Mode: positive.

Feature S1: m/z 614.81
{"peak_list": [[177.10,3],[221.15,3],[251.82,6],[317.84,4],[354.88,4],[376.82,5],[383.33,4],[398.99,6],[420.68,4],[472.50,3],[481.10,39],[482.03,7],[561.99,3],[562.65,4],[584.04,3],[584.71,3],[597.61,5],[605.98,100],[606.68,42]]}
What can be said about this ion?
Likely inorganic or metal-containing ion. Estimated probability 0.65. Retention 44.2 min.

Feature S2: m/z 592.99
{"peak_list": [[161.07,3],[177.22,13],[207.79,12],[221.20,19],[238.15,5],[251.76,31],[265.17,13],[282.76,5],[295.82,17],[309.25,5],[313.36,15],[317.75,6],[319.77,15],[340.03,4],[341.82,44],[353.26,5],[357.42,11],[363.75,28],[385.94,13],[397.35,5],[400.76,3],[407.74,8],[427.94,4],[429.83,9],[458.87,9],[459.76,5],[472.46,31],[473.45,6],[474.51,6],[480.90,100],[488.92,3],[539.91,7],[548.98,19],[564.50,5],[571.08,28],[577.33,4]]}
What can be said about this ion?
Likely inorganic or metal-containing ion. Estimated probability 0.65. Retention 44.9 min.

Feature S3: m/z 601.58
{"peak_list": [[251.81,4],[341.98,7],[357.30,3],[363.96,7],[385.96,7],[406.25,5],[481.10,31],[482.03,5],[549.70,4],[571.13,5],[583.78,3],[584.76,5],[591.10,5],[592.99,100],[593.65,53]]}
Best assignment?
Likely inorganic or metal-containing ion. Estimated probability 0.65. Retention 44.9 min.

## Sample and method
Sample origin: Halalkaliarchaeum desulfuricum
Mass spectrometer: LTQ XL
Material: archaeal biomass lipid extract
Setting: hypersaline lake isolate
Study: Lipidome of archaea From Hypersaline Lakes2
